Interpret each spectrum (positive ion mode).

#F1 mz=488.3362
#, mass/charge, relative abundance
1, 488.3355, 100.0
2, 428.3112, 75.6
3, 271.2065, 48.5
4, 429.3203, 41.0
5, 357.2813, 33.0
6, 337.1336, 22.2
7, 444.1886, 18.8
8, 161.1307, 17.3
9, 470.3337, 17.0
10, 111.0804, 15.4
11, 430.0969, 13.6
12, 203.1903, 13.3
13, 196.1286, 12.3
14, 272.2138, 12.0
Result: Ion formula C29H46NO5+; adduct and structure open. This scan alone may not settle the call. RT 266 s.

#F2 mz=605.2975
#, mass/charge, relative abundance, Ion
1, 289.1574, 100.0, C19H19N3+•
2, 291.1690, 75.1, 
3, 166.0863, 56.8, C9H12NO2+
4, 605.2979, 49.9, C33H41N4O7+ (precursor)
5, 290.1580, 37.8, 
6, 177.1156, 22.8, C11H15NO+•
7, 273.1238, 20.2, C15H17N2O3+
8, 271.1480, 16.7, C21H19+
9, 124.0806, 16.2, 
10, 291.1389, 14.2, C20H19O2+
11, 243.1495, 13.8, C15H19N2O+
12, 89.0607, 13.0, 
13, 144.0775, 11.7, C5H10N3O2+
14, 292.1703, 11.4, 
Result: Ion C33H41N4O7+, likely [M+H]+ of C33H40N4O7; structure open. This scan alone may not settle the call. RT 267 s.

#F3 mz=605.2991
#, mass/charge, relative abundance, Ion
1, 289.1558, 100.0, C16H21N2O3+
2, 166.0862, 63.7, C9H12NO2+
3, 291.1713, 34.3, C16H23N2O3+
4, 605.3016, 31.1, C33H41N4O7+ (precursor)
5, 603.3501, 23.9, 
6, 271.1425, 21.4, C13H21NO5+•
7, 133.0893, 18.1, 
8, 273.1355, 15.1, C14H17N4O2+
9, 265.1606, 14.9, 
10, 290.1647, 14.4, C19H20N3+
11, 131.0995, 12.7, 
12, 89.0587, 11.7, 
13, 603.2960, 10.9, 
14, 300.1918, 10.4, C14H26N3O4+
Result: Ion C33H41N4O7+, likely [M+H]+ of C33H40N4O7; structure open. This scan alone may not settle the call. RT 268 s.

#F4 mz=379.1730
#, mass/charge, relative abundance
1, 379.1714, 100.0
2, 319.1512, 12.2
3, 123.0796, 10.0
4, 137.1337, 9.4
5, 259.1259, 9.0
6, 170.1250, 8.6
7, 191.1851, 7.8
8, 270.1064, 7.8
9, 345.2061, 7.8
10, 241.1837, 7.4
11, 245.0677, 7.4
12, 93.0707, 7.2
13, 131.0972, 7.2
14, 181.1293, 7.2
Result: Ion formula probably C18H28NaO7+. RT 269 s.

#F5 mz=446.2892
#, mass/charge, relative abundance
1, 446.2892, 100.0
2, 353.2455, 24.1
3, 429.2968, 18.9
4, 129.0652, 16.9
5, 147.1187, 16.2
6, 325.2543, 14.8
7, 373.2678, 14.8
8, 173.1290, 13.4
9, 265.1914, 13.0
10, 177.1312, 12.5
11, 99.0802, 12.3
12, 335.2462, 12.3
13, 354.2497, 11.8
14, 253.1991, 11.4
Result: Ion formula C26H40NO5+; adduct and structure open. This scan alone may not settle the call. RT 270 s.

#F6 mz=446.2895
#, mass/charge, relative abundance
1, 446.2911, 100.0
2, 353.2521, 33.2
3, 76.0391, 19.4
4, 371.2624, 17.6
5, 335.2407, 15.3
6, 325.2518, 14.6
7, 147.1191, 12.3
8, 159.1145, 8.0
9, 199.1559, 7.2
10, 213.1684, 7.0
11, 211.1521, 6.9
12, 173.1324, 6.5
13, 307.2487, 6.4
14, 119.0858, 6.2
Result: Ion formula C26H40NO5+; adduct and structure open. This scan alone may not settle the call. RT 271 s.

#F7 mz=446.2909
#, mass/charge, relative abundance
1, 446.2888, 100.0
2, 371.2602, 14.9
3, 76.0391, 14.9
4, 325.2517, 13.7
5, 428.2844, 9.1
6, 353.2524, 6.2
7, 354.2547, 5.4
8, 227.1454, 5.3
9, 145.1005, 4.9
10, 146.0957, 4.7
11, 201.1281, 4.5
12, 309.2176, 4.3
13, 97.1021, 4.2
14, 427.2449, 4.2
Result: Ion formula probably C26H40NO5+. RT 272 s.

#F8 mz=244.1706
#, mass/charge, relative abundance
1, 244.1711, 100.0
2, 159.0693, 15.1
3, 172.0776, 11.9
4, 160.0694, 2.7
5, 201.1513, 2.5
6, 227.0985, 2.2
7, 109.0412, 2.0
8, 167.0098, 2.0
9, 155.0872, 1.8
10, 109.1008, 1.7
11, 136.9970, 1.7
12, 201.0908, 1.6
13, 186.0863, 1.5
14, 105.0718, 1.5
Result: Ion formula probably C16H22NO+. This scan alone may not settle the call. RT 272 s.

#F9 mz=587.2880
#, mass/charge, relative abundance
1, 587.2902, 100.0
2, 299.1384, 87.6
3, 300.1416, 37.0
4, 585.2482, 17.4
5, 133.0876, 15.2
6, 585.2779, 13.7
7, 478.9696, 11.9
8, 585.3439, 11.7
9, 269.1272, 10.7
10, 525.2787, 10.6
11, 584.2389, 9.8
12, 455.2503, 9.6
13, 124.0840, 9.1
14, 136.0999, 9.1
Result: Ion formula probably C33H39N4O6+. This scan alone may not settle the call. RT 273 s.

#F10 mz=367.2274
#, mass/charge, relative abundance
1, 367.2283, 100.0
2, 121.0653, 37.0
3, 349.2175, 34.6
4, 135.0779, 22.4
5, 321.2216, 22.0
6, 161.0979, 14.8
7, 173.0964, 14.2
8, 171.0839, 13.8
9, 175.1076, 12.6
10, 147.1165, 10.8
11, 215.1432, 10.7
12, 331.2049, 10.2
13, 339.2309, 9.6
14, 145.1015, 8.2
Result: Ion formula C24H31O3+; adduct and structure open. RT 273 s.

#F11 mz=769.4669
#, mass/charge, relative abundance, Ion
1, 367.2271, 100.0, C24H31O3+
2, 385.2370, 68.3, C24H33O4+
3, 368.2314, 25.1, 
4, 386.2433, 17.6, 
5, 321.2243, 17.0, 
6, 173.0950, 13.8, 
7, 350.2120, 11.8, 
8, 349.2161, 10.5, C24H29O2+
9, 331.2116, 9.5, C17H31O6+
10, 407.2301, 6.6, 
11, 233.1493, 5.4, 
12, 133.1014, 4.9, 
13, 322.2261, 4.9, 
14, 135.0783, 4.8, 
Result: Ion formula probably C48H65O8+. This ion alone may not settle the call. RT 274 s.

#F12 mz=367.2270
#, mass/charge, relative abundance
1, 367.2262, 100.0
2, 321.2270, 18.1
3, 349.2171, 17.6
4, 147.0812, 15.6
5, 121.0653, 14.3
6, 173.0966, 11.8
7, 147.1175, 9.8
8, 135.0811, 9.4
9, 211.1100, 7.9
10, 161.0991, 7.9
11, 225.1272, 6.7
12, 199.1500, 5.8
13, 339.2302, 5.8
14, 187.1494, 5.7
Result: Ion formula C24H31O3+; adduct and structure open. This scan alone may not settle the call. RT 274 s.

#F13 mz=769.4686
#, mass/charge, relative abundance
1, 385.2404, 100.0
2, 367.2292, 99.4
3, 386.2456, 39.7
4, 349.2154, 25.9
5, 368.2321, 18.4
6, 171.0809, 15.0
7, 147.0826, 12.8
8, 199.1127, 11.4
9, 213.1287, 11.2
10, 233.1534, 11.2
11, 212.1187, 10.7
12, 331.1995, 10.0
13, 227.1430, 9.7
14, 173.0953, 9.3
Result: Ion formula probably C48H65O8+. RT 274 s.

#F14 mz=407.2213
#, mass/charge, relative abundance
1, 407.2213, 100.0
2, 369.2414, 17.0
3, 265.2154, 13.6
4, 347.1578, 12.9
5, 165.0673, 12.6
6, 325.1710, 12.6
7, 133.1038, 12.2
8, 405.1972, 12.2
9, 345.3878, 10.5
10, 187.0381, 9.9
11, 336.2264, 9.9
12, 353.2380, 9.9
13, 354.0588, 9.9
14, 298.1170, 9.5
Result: Ion formula probably C24H32NaO4+. This ion alone may not settle the call. RT 275 s.

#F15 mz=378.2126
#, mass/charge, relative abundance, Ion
1, 121.1016, 100.0, C9H13+
2, 301.1620, 48.6, 
3, 237.1499, 30.2, C14H21O3+
4, 93.0703, 26.9, C7H9+
5, 177.1267, 23.5, 
6, 319.1544, 20.7, 
7, 241.1456, 18.1, C16H19NO+•
8, 259.1304, 11.6, 
9, 79.0537, 10.8, C6H7+
10, 95.0838, 9.5, 
11, 139.1131, 8.8, 
12, 299.1864, 8.8, C16H27O5+
13, 302.1685, 8.6, 
14, 133.1007, 8.3, 
Result: Ion formula probably C17H32NO8+. This scan alone may not settle the call. RT 275 s.

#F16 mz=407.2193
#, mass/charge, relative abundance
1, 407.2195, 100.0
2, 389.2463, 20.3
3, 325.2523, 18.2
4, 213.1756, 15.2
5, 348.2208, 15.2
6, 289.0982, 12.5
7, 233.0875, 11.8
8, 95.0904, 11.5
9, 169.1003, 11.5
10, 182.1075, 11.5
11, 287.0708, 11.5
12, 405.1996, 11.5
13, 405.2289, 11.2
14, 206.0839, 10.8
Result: Ion formula C24H32NaO4+; adduct and structure open. This ion alone may not settle the call. Some main peaks are unassigned, so the spectrum may be mixed. RT 276 s.

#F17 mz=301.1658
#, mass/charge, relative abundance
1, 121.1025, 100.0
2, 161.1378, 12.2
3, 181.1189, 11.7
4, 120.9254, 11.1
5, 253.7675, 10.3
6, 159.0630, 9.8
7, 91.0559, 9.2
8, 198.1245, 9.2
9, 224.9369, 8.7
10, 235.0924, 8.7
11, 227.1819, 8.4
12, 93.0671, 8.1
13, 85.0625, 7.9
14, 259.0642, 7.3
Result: Ion formula probably C15H25O6+. This scan alone may not settle the call. RT 276 s.

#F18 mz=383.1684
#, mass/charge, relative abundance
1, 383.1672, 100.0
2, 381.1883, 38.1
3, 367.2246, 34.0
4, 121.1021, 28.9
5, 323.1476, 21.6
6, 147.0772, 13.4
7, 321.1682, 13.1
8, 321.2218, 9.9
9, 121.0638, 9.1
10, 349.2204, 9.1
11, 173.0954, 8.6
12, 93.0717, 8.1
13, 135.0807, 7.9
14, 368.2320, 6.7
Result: Ion formula probably C17H28NaO8+. This scan alone may not settle the call. RT 277 s.

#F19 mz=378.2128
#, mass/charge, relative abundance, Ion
1, 121.1019, 100.0, C9H13+
2, 301.1642, 38.9, C15H25O6+
3, 93.0695, 32.3, C7H9+
4, 299.1825, 30.4, 
5, 239.1653, 24.7, C14H23O3+
6, 319.1473, 18.8, 
7, 177.1274, 18.2, C12H17O+
8, 79.0552, 17.0, C6H7+
9, 161.1342, 13.9, 
10, 179.1443, 10.8, 
11, 149.0958, 9.4, C10H13O+
12, 300.1879, 8.0, 
13, 183.1075, 6.3, 
14, 122.1032, 6.1, 
Result: Ion formula probably C17H32NO8+. This scan alone may not settle the call. RT 277 s.

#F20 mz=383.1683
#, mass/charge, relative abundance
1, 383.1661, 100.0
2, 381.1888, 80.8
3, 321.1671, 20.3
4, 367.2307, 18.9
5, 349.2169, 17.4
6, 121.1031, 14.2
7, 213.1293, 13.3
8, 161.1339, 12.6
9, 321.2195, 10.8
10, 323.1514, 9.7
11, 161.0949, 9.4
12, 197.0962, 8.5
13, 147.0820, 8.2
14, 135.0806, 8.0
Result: Ion formula probably C17H28NaO8+. This scan alone may not settle the call. RT 278 s.

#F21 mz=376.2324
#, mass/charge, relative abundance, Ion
1, 121.1012, 100.0, C9H13+
2, 299.1844, 61.4, 
3, 161.1328, 51.7, C12H17+
4, 301.1640, 44.5, C15H25O6+
5, 179.1432, 38.6, C12H19O+
6, 239.1629, 34.6, 
7, 356.2649, 26.7, 
8, 162.1379, 25.6, 
9, 119.0833, 22.8, 
10, 237.1508, 21.5, 
11, 93.0693, 19.8, C7H9+
12, 300.1849, 19.8, 
13, 79.0516, 15.1, 
14, 133.1048, 13.0, 
Result: Ion C18H34NO7+, likely [M+NH4]+ of C18H30O7; structure open. This scan alone may not settle the call. RT 278 s.

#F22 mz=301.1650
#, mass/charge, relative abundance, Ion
1, 121.1007, 100.0, C9H13+
2, 81.0699, 22.6, C6H9+
3, 161.1343, 20.3, 
4, 93.0680, 19.2, 
5, 149.0947, 18.7, 
6, 179.1434, 16.3, C12H19O+
7, 77.0378, 11.8, C6H5+
8, 95.0814, 11.8, 
9, 125.0917, 11.8, 
10, 204.9845, 11.3, 
11, 193.0622, 9.7, 
12, 129.0721, 9.5, 
13, 208.1384, 8.9, 
14, 230.1606, 8.7, 
Result: Ion formula probably C15H25O6+. RT 278 s.

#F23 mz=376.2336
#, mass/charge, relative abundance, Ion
1, 299.1837, 100.0, 
2, 161.1334, 91.3, C12H17+
3, 121.1017, 77.4, C9H13+
4, 239.1658, 37.8, 
5, 179.1447, 32.2, 
6, 122.1052, 29.9, 
7, 133.1005, 26.2, 
8, 183.1027, 21.8, C10H15O3+
9, 300.1872, 21.4, 
10, 237.1571, 20.6, 
11, 301.1657, 18.1, C15H25O6+
12, 105.0688, 17.3, 
13, 107.0853, 16.0, C8H11+
14, 177.1277, 14.1, C12H17O+
Result: Ion formula C18H34NO7+; adduct and structure open. This scan alone may not settle the call. RT 279 s.

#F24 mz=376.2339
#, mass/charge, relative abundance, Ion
1, 299.1868, 100.0, C16H27O5+
2, 239.1631, 86.5, 
3, 121.1022, 80.1, C9H13+
4, 161.1329, 68.9, C12H17+
5, 179.1420, 50.6, 
6, 301.1699, 30.8, 
7, 133.0983, 19.7, 
8, 376.2315, 15.8, C18H34NO7+ (precursor)
9, 241.1467, 13.4, C16H19NO+•
10, 162.1383, 11.6, 
11, 167.1040, 10.7, 
12, 300.1859, 10.7, 
13, 240.1684, 10.5, 
14, 181.1199, 9.7, 
Result: Ion C18H34NO7+, likely [M+NH4]+ of C18H30O7; structure open. This scan alone may not settle the call. RT 279 s.

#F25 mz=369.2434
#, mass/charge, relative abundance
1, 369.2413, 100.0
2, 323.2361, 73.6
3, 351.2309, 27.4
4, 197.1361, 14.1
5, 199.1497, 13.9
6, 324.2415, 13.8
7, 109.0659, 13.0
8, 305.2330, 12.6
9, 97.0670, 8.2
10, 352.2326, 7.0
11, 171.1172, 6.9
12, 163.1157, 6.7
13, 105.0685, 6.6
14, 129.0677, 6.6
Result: Ion formula C24H33O3+; adduct and structure open. This scan alone may not settle the call. RT 282 s.

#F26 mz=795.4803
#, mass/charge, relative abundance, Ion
1, 409.2353, 100.0, C24H34NaO4+
2, 410.2380, 25.0, 
3, 387.2542, 14.4, C24H35O4+
4, 388.2562, 8.8, 
5, 369.2429, 7.8, C24H33O3+
6, 370.2468, 4.6, 
7, 411.2416, 4.0, 
8, 323.2379, 3.2, 
9, 795.4765, 2.4, C48H68NaO8+ (precursor)
10, 461.2236, 2.2, 
11, 389.2612, 2.1, 
12, 351.2328, 1.8, 
13, 404.2755, 1.5, 
14, 443.2139, 1.5, 
Result: Ion formula probably C48H68NaO8+. Class: Steroids and steroid derivatives. RT 282 s.

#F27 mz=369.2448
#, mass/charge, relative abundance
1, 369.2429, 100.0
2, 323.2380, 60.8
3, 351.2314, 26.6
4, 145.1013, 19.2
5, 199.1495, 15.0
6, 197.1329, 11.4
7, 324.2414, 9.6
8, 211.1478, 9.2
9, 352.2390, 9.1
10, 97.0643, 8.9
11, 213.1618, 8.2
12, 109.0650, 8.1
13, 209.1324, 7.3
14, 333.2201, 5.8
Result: Low-mass fragments fit 145.1013 C11H13+, 109.0650 C7H9O+. RT 284 s.

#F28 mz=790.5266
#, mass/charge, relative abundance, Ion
1, 387.2534, 100.0, C24H35O4+
2, 409.2356, 49.1, 
3, 369.2431, 44.7, C24H33O3+
4, 388.2566, 26.5, 
5, 323.2373, 13.0, C23H31O+
6, 404.2806, 12.7, C24H38NO4+
7, 370.2469, 11.4, 
8, 351.2318, 9.1, C24H31O2+
9, 410.2393, 5.6, 
10, 389.2600, 3.3, 
11, 405.2836, 3.2, 
12, 324.2393, 2.9, 
13, 461.2214, 2.8, 
14, 352.2365, 2.6, 
Result: Ion formula probably C48H72NO8+. This ion alone may not settle the call. RT 284 s.

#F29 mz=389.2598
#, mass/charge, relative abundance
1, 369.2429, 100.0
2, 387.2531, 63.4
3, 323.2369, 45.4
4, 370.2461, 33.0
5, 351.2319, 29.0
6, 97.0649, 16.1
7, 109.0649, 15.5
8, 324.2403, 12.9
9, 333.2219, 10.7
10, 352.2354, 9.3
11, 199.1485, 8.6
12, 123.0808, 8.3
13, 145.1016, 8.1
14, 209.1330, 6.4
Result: Ion formula probably C24H35O4+. The selected precursor is its M+2 isotope peak. RT 284 s.

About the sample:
Organism or sample type: Homo sapiens
Acquired on: maXis
Study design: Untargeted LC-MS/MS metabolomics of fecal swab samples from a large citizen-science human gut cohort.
Material: feces
Extract: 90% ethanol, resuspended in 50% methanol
Clinical group: unhealthy (not otherwise specified)
Project: AmericanGut3K dataset
